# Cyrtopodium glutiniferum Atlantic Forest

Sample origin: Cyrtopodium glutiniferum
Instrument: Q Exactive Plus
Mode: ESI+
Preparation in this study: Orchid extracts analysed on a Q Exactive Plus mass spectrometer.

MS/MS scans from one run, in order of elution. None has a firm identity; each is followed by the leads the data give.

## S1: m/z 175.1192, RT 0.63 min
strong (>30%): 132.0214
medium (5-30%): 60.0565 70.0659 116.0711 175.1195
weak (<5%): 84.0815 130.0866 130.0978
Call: Ion formula probably C6H15N4O2+. This spectrum alone may not be enough to confirm it. Some main peaks are unassigned, so the spectrum may be mixed.

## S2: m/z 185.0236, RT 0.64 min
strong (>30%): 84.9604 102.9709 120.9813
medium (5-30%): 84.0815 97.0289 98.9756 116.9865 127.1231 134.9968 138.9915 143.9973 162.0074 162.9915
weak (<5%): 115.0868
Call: Probably not a sample metabolite as such: calcium adduct ion, CaC5H9N2O3+.

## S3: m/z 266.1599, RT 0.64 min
strong (>30%): 104.1076 [C5H14NO+] 248.1133 266.1601 [C11H24NO6+ precursor]
medium (5-30%): 86.0607 [C4H8NO+] 87.0448 [C4H7O2+] 97.0289 [C5H5O2+] 98.0607 [C5H8NO+] 116.0712 [C5H10NO2+] 182.0813 [C9H12NO3+ loss of C2H12O3] 230.1026 249.1167
weak (<5%): 69.0341 [C4H5O+] 85.0288 [C4H5O2+] 194.0817
Call: The ion is C11H24NO6+. Likely class: Organooxygen compounds.

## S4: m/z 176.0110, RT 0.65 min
strong (>30%): 132.0214 [C6H7KN+ loss of CO2]
medium (5-30%): 133.0249 176.0112 [C7H7KNO2+ precursor]
Call: Ion formula probably C7H7KNO2+. Likely class: Pyridines and derivatives. This ion alone may not settle the call.

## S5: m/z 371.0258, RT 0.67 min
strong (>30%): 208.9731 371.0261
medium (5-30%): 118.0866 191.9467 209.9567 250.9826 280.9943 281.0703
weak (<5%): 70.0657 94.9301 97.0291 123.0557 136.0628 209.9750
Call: Likely inorganic or metal-containing ion.

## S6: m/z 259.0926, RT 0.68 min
strong (>30%): 81.0342 [C5H5O+] 84.0815 [C5H10N+] 87.0560 [C3H7N2O+] 97.0291 [C5H5O2+] 108.0450 [C6H6NO+] 122.0605 [C7H8NO+] 194.0452 [C9H8NO4+ loss of CH7NO2] 211.0718 [C9H11N2O4+ loss of CH4O2] 242.1021 259.0937 [C10H15N2O6+ precursor]
medium (5-30%): 70.0658 [C4H8N+] 118.0868 [C5H12NO2+] 140.1073 [C8H14NO+] 154.0504 [C7H8NO3+]
Call: Ion formula probably C10H15N2O6+.
Structure candidates for C10H14N2O6 [M+H]+, most likely first: CC1(O)CN2C(=NC1=O)OC1C(O)C(CO)OC12 0.10; O=C(O)CCC1N=C(O)C(CCC(=O)O)N=C1O 0.04; not listed 0.86

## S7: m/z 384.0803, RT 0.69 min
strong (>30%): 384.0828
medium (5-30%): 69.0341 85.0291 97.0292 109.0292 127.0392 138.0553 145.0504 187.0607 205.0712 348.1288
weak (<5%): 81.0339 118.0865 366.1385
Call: Tentative formulas, best first: C11H19N3O10P+ (88% of fragment height). If right, neutral C11H18N3O10P, [M+H]+. Under C11H19N3O10P+: fragment formulas: 205.0712 C8H13O6+, 187.0607 C8H11O5+, 145.0504 C6H9O4+, 138.0553 C7H8NO2+, 127.0392 C6H7O3+, 118.0865 C5H12NO2+, 109.0292 C6H5O2+, 97.0292 C5H5O2+, 85.0291 C4H5O2+, 81.0339 C5H5O+, 69.0341 C4H5O+.

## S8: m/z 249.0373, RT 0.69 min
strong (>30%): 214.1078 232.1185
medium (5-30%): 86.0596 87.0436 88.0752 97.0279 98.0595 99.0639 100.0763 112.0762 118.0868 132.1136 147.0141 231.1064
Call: Fragments with one fitting formula: 100.0763 C5H10NO+.

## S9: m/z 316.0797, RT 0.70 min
strong (>30%): 118.0867 [C5H12NO2+] 199.1194 316.0798 [C11H19KNO7+ precursor]
medium (5-30%): 70.0659 [C4H8N+] 84.0451 [C4H6NO+] 84.0814 [C5H10N+] 154.0502 [C7H8NO3+] 154.0866 [C8H12NO2+] 181.1089
weak (<5%): 100.0763 [C5H10NO+] 101.0605 [C5H9O2+] 136.0761 [C8H10NO+] 182.0935 299.1619
Call: Ion formula probably C11H19KNO7+. This ion alone may not settle the call.

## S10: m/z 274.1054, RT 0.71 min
strong (>30%): 70.0659 [C4H8N+] 84.0451 [C4H6NO+] 97.0291 [C5H5O2+] 130.0503 [C5H8NO3+] 238.0715 256.0829 256.1299
medium (5-30%): 84.0815 [C5H10N+] 109.0290 [C6H5O2+] 114.0555 [C5H8NO2+] 142.0502 [C6H8NO3+] 142.0865 [C7H12NO2+] 192.0659 226.0714
Call: Likely formula C10H21NO5 ([M+K]+, ion C10H21KNO5+). This ion alone may not settle the call.

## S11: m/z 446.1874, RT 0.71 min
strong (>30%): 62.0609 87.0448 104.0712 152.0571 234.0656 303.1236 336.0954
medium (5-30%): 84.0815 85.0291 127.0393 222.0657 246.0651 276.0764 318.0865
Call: Fragments with one fitting formula: 127.0393 C6H7O3+, 104.0712 C4H10NO2+, 87.0448 C4H7O2+, 85.0291 C4H5O2+, 84.0815 C5H10N+. Often a marker: 84.0815 (lysine or pipecolate immonium); isomers are possible.

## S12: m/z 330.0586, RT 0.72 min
strong (>30%): 330.0592 [C11H17KNO8+ precursor]
medium (5-30%): 107.0496 [C7H7O+] 173.0446 [C7H9O5+] 206.1021
weak (<5%): 69.0342 [C4H5O+] 70.0659 [C4H8N+] 81.0342 [C5H5O+] 85.0288 [C4H5O2+] 86.0605 [C4H8NO+] 97.0289 [C5H5O2+] 127.0394 [C6H7O3+] 188.0926 [C8H14NO4+] 224.1127 312.1454
Call: Ion formula probably C11H17KNO8+. This ion alone may not settle the call.

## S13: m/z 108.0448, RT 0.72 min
strong (>30%): 53.0395 [C4H5+ loss of C2HNO] 80.0502 [C5H6N+ loss of CO] 81.0342 [C5H5O+ loss of HCN] 108.0450 [C6H6NO+ precursor]
medium (5-30%): 55.0187 [C3H3O+ loss of C3H3N] 68.0139 [C3H2NO+ loss of C3H4]
Call: Ion formula probably C6H6NO+.
Structure candidates for C6H7NO2 [M+H-H2O]+, most likely first: 3-amino-4-hydroxycyclohexa-2,5-dien-1-one, NC1=CC(=O)C=CC1O 0.17; 6-(hydroxymethyl)pyridin-3-ol, OCc1ccc(O)cn1 0.07; 2-(hydroxymethyl)-3H-pyridin-4-one, O=C1C=CN=C(CO)C1 0.05; not listed 0.71

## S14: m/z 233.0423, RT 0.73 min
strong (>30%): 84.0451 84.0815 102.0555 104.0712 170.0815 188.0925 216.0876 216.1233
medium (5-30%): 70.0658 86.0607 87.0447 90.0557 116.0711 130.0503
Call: Fragments with one fitting formula: 130.0503 C5H8NO3+, 116.0711 C5H10NO2+, 104.0712 C4H10NO2+, 102.0555 C4H8NO2+, 90.0557 C3H8NO2+, 87.0447 C4H7O2+, 86.0607 C4H8NO+, 84.0815 C5H10N+, 84.0451 C4H6NO+, 70.0658 C4H8N+. Often a marker: 84.0815 (lysine or pipecolate immonium), 84.0451 (glutamate or glutamine fragment), 70.0658 (proline immonium); isomers are possible.

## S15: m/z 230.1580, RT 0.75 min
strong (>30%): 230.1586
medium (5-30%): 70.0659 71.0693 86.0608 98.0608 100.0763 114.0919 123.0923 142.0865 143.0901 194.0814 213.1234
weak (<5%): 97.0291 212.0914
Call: [M]+ of C11H21N2O3; best candidate, uncertain: Tmap, CC(C(=O)N1CCCC1C(=O)[O-])[N+](C)(C)C. Likely class: Carboxylic acids and derivatives. The selected precursor is its M+1 isotope peak.

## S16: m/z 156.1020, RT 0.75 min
strong (>30%): 138.0916 [C8H12NO+ loss of H2O] 156.1023 [C8H14NO2+ precursor]
medium (5-30%): 69.0343 [C4H5O+ loss of C4H9NO] 70.0659 [C4H8N+ loss of C4H6O2] 86.0607 [C4H8NO+ loss of C4H6O] 110.0718 110.0969 [C7H12N+ loss of CH2O2] 111.0922
weak (<5%): 82.0657 [C5H8N+ loss of C3H6O2] 84.0451 [C4H6NO+ loss of C4H8O] 98.0606 [C5H8NO+ loss of C3H6O] 112.0399 [C5H6NO2+ loss of C3H8] 139.0867 139.0960
Call: Likely formula C8H13NO2 ([M+H]+, ion C8H14NO2+).

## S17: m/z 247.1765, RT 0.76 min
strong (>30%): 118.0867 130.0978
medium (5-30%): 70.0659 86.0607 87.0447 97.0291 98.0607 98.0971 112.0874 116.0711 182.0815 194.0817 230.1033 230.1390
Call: Fragments with one fitting formula: 130.0978 C5H12N3O+, 118.0867 C5H12NO2+, 116.0711 C5H10NO2+, 112.0874 C5H10N3+, 98.0971 C6H12N+, 98.0607 C5H8NO+, 86.0607 C4H8NO+, 70.0659 C4H8N+. Tentative formulas, best first: C10H23N4O3+ (73% of fragment height).

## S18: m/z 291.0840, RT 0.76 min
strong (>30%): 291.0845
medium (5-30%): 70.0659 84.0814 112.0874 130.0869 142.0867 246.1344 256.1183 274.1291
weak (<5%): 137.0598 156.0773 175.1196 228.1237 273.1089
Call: Fragments with one fitting formula: 156.0773 C6H10N3O2+, 142.0867 C7H12NO2+, 130.0869 C6H12NO2+, 112.0874 C5H10N3+, 84.0814 C5H10N+. Often a marker: 84.0814 (lysine or pipecolate immonium); isomers are possible.

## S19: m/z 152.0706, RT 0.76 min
strong (>30%): 134.0604 [C8H8NO+ loss of H2O] 152.0708 [C8H10NO2+ precursor]
medium (5-30%): 71.0500 [C4H7O+ loss of C4H3NO] 79.0549 [C6H7+ loss of C2H3NO2] 102.0225 108.0450 [C6H6NO+ loss of C2H4O] 109.0766 124.0762 [C7H10NO+ loss of CO] 129.0206 130.0170 135.0468 135.0639 135.0918
weak (<5%): 123.0922
Call: Likely formula C8H9NO2 ([M+H]+, ion C8H10NO2+).

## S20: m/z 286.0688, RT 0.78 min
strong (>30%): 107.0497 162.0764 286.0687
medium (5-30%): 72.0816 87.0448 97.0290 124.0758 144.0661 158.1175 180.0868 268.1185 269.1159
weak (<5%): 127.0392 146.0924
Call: Tentative formulas, best first: C8H17NO8P+ (58% of fragment height). Under C8H17NO8P+: main product ions: 180.0868 C6H14NO5+, 162.0764 C6H12NO4+, 144.0661 C6H10NO3+, 127.0392 C6H7O3+, 124.0758 C7H10NO+, 107.0497 C7H7O+, 97.0290 C5H5O2+, 87.0448 C4H7O2+, 72.0816 C4H10N+.

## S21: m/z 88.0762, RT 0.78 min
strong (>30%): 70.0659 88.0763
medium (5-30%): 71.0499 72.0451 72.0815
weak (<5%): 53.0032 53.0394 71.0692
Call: Precursor loses NH3 to 71.0499, H2O to 70.0659. Fragments with one fitting formula: 72.0815 C4H10N+, 72.0451 C3H6NO+, 71.0499 C4H7O+, 70.0659 C4H8N+. Often a marker: 70.0659 (proline immonium); isomers are possible.

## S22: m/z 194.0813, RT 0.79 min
strong (>30%): 69.0343 [C4H5O+] 109.0289 [C6H5O2+ loss of C4H7NO] 194.0814 [C10H12NO3+ precursor]
medium (5-30%): 81.0342 [C5H5O+] 86.0607 [C4H8NO+] 87.0447 [C4H7O2+] 98.0607 [C5H8NO+ loss of C5H4O2] 109.0766 110.0605 [C6H8NO+ loss of C4H4O2] 135.0444 [C8H7O2+ loss of C2H5NO] 148.0762 [C9H10NO+ loss of CH2O2] 151.1233 176.0707 [C10H10NO2+ loss of H2O] 177.1025
Call: Likely formula C10H11NO3 ([M+H]+, ion C10H12NO3+).

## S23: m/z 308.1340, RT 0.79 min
strong (>30%): 84.0814 [C5H10N+] 87.0447 [C4H7O2+] 97.0290 [C5H5O2+] 98.0606 [C5H8NO+] 128.0711 [C6H10NO2+] 130.0503 [C5H8NO3+] 194.0815 [C10H12NO3+] 203.1029 272.1133 [C12H18NO6+ loss of 2 H2O] 273.1092 290.1241 [C12H20NO7+ loss of H2O] 291.1216 308.1361 [C12H22NO8+ precursor]
medium (5-30%): 225.1233
Call: Ion formula probably C12H22NO8+.

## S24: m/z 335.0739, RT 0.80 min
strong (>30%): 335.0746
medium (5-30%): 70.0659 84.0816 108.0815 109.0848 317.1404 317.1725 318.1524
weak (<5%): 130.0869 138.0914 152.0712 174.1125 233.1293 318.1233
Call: Fragments with one fitting formula: 152.0712 C8H10NO2+, 130.0869 C6H12NO2+, 108.0815 C7H10N+, 70.0659 C4H8N+. Often a marker: 70.0659 (proline immonium); isomers are possible.

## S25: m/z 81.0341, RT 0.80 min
strong (>30%): 81.0342 [C5H5O+ precursor]
medium (5-30%): 53.0395 [C4H5+ loss of CO]
weak (<5%): 50.0160 51.0239 [C4H3+ loss of CH2O] 53.0030 [C3HO+ loss of C2H4] 54.0347 54.0429 55.0187 55.0550 65.0393 67.0425 79.0549
Call: Ion formula probably C5H5O+.

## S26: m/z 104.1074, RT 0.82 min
strong (>30%): 104.1076 [C5H14NO+ precursor]
medium (5-30%): 60.0817 [C3H10N+ loss of C2H4O] 87.0448
weak (<5%): 58.0659 [C3H8N+ loss of C2H6O] 61.0849 69.0343 86.0608
Call: [M]+ of C5H14NO; a weak lead is Choline, C[N+](C)(C)CCO or something close to it. Likely class: Organonitrogen compounds.
Structure candidates for C5H14NO [M]+, most likely first: Choline, C[N+](C)(C)CCO 0.46; not listed 0.54

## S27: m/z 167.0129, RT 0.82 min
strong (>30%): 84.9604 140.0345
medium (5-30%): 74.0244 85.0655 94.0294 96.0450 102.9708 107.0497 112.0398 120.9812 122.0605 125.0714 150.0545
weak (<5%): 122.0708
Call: Fragments with one fitting formula: 94.0294 C5H4NO+, 74.0244 C2H4NO2+.

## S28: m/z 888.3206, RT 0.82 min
strong (>30%): 85.0291 [C4H5O2+] 109.0290 [C6H5O2+] 127.0394 [C6H7O3+] 145.0498 [C6H9O4+] 163.0604 [C6H11O5+] 187.0605 [C8H11O5+] 205.0712 [C8H13O6+] 325.1137 [C12H21O10+] 349.1142 [C14H21O10+]
medium (5-30%): 69.0342 [C4H5O+] 81.0342 [C5H5O+] 97.0291 [C5H5O2+] 331.1031 [C14H19O9+] 367.1243 [C14H23O11+]
Call: Likely formula C32H54O27 ([M+NH4]+, ion C32H58NO27+).

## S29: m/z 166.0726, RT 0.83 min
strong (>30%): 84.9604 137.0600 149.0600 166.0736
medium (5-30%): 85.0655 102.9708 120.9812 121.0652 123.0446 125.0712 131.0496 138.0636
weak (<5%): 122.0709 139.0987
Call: Ion formula probably C6H8N5O+. This spectrum alone may not be enough to confirm it. Some main peaks are unassigned, so the spectrum may be mixed.
